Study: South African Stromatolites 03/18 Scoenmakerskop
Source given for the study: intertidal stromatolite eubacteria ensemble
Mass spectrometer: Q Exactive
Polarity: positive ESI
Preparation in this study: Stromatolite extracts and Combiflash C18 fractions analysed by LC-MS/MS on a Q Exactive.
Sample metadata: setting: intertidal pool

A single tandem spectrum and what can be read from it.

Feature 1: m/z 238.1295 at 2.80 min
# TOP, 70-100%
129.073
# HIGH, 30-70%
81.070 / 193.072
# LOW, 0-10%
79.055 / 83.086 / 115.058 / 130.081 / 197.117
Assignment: Precursor loses C2H7N to 193.072. Tentative formulas, best first: C10H24NOS2+ (score 0.22, explains 95%).
